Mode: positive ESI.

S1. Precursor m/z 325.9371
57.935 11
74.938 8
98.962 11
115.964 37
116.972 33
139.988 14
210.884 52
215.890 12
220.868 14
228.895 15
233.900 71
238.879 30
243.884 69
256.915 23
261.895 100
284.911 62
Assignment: Reads as inorganic or metal-containing ion. tR 346 s.

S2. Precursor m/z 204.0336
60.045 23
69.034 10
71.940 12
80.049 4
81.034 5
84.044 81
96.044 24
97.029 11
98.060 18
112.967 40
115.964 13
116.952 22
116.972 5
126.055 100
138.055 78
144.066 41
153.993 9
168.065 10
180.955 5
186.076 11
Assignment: Fragments with one fitting formula: 144.066 C6H10NO3+, 138.055 C7H8NO2+, 126.055 C6H8NO2+, 98.060 C5H8NO+, 97.029 C5H5O2+, 96.044 C5H6NO+, 84.044 C4H6NO+, 69.034 C4H5O+, 60.045 C2H6NO+. Possible markers: 84.044 (glutamate or glutamine fragment). tR 346 s.

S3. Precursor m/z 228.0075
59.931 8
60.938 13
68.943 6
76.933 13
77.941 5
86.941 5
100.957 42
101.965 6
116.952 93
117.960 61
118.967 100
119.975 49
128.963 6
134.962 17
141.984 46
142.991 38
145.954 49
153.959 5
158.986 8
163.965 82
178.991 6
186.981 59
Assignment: Reads as inorganic or metal-containing ion. tR 347 s.

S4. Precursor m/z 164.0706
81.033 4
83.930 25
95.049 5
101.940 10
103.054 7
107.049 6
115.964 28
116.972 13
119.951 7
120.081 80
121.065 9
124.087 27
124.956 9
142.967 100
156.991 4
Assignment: Ion C9H10NO2+, likely [M+H]+ of C9H9NO2; structure open. Some main peaks are unassigned, so the spectrum may be mixed. tR 348 s.

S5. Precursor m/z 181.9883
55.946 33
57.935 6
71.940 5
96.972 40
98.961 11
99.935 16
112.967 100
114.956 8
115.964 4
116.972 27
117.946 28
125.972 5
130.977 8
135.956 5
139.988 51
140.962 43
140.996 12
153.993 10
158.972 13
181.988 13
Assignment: Reads as inorganic or metal-containing ion. tR 348 s.

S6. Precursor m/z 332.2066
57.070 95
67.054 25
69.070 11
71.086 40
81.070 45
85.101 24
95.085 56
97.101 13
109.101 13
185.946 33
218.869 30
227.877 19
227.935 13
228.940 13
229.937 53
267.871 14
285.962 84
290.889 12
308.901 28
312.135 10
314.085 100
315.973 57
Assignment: Best ion formula, uncertain: C16H30NO6+. tR 348 s.

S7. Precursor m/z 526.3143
55.055 5 C4H7+
57.034 6 C3H5O+
57.070 36 C4H9+
60.045 18 C2H6NO+
67.054 8 C5H7+
69.070 6 C5H9+
71.086 22 C5H11+
81.070 12 C6H9+
83.085 6 C6H11+
85.101 11 C6H13+
88.039 78 C3H6NO2+
95.086 16 C7H11+
97.101 4 C7H13+
98.984 39 H4O4P+
106.050 34 C3H8NO3+
109.101 5 C8H13+
155.010 26 C3H8O5P+
173.021 5 C3H10O6P+
341.305 100 C21H41O3+
354.300 9 C21H40NO3+
421.271 24 C21H42O6P+
Assignment: Tentatively the lipid LPS 18:0 (C24H48NO9P, [M+H]+). tR 348 s.

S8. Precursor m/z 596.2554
57.070 6 C4H9+
81.070 8 C6H9+
88.039 8 C3H6NO2+
95.086 8 C7H11+
105.070 7 C8H9+
106.050 8 C3H8NO3+
107.086 8 C8H11+
119.086 9 C9H11+
126.022 60 C2H8NO3S+
145.102 13 C11H13+
157.101 13 C12H13+
159.117 7 C12H15+
199.148 16 C15H19+
208.064 7 C7H14NO4S+
209.132 14 C16H17+
227.144 7 C16H19O+
319.241 7 C24H31+
337.252 41 C24H33O+
411.383 25
462.267 100
480.280 12
555.206 16
Assignment: Best ion formula, uncertain: C26H46NO10S2+. Likely class: Steroids and steroid derivatives. tR 348 s.

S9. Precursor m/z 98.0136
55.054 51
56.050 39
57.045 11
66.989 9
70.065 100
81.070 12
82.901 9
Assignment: Reads as inorganic or metal-containing ion. This scan alone may not settle the call. tR 349 s.

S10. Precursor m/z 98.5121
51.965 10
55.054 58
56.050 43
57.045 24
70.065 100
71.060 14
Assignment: No confident match or formula. tR 349 s.

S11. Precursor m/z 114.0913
55.055 1 C4H7+
58.065 2 C3H8N+
68.050 4 C4H6N+
69.034 1 C4H5O+
69.070 5 C5H9+
70.037 1
70.065 1 C4H8N+
71.049 1 C4H7O+
72.045 1 C3H6NO+
72.081 2 C4H10N+
72.937 2
79.054 7 C6H7+
81.996 1
86.060 5 C4H8NO+
86.071 2
86.097 1 C5H12N+
91.001 7
96.081 5 C6H10N+
97.065 2 C6H9O+
100.006 2
114.091 100 precursor
Assignment: [M+H]+ of C6H11NO; a weak lead is Caprolactam, OC1=NCCCCC1 or something close to it. tR 349 s.
Candidates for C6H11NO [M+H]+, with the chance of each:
- Caprolactam, OC1=NCCCCC1: 33%
- something else: 67%

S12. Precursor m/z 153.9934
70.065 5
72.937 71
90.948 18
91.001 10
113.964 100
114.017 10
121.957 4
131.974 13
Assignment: Likely iron adduct ion: FeC3H6N4+. tR 350 s.

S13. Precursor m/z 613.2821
81.070 11 C6H9+
119.086 11 C9H11+
121.101 10 C9H13+
126.022 77 C2H8NO3S+
133.101 10 C10H13+
145.102 10 C11H13+
157.101 12 C12H13+
159.117 12 C12H15+
171.117 12 C13H15+
183.117 11 C14H15+
185.133 10 C14H17+
199.148 13 C15H19+
208.064 19 C7H14NO4S+
209.132 19
213.164 13 C16H21+
227.145 18
319.242 27
337.252 39
462.268 100
480.278 48
498.289 33
516.297 12
Assignment: Composition C26H49N2O10S2+; not identified further. Likely class: Steroids and steroid derivatives. tR 350 s.

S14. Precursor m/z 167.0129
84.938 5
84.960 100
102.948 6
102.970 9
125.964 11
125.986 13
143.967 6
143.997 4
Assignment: Reads as inorganic or metal-containing ion. tR 351 s.

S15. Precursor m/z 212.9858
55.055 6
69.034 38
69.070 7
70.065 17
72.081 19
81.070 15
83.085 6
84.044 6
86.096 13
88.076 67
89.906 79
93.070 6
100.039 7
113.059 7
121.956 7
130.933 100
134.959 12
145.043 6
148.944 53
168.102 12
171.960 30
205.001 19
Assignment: Unknown. tR 351 s.

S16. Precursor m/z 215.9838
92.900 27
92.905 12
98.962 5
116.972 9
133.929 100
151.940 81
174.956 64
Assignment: Reads as inorganic or metal-containing ion. tR 351 s.

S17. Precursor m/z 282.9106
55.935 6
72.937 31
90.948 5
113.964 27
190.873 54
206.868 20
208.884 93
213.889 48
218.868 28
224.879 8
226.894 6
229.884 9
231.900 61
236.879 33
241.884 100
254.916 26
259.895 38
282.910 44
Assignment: Reads as inorganic or metal-containing ion. tR 352 s.

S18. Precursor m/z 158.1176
56.050 32 C3H6N+
69.070 16 C5H9+
70.065 15 C4H8N+
74.938 22
75.935 23
84.045 6 C4H6NO+
84.081 11 C5H10N+
86.096 36 C5H12N+
92.948 6
93.946 8
98.060 8 C5H8NO+
102.055 20 C4H8NO2+
102.091 4 C5H12NO+
112.076 33 C6H10NO+
112.112 100 C7H14N+
115.964 29
116.961 35
116.968 7
130.123 9 C7H16NO+
134.972 10
140.070 5
158.118 37 precursor
Assignment: Ion C8H16NO2+, likely [M+H]+ of C8H15NO2; structure open. tR 352 s.
Candidates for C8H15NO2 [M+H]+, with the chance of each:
- 2-(ethenylamino)-4-methylpentanoic acid, C=CNC(CC(C)C)C(=O)O: 12%
- 2-methyl-4-(2-methylpropyl)-1,3-oxazolidin-5-one, CC(C)CC1NC(C)OC1=O: 4%
- something else: 84%

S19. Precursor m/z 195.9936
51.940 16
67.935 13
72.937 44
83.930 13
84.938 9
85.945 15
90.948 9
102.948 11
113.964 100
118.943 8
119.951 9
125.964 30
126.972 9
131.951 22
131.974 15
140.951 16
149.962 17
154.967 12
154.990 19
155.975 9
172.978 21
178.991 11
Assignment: Reads as inorganic or metal-containing ion. tR 353 s.

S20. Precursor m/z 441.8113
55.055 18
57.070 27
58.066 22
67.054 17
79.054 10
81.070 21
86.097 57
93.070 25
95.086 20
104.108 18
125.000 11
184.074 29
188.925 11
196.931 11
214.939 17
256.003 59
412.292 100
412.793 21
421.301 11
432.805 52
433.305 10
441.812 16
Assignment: Fragments with one fitting formula: 104.108 C5H14NO+, 95.086 C7H11+, 93.070 C7H9+, 86.097 C5H12N+, 81.070 C6H9+, 79.054 C6H7+, 67.054 C5H7+, 58.066 C3H8N+, 57.070 C4H9+, 55.055 C4H7+. Possible markers: 104.108 (choline). tR 354 s.

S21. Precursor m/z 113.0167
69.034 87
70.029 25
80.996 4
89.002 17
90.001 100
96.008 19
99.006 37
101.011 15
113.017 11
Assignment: No annotation. tR 355 s.

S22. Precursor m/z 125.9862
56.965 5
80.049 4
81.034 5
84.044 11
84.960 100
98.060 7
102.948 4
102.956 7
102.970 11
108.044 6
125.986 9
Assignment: Likely calcium adduct ion: CaC3H4NO2+. tR 355 s.

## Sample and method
MS platform: Q Exactive
Run type: blank
Method: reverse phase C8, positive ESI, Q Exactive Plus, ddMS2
Title: Mice GIMap Large-Intestine Positive
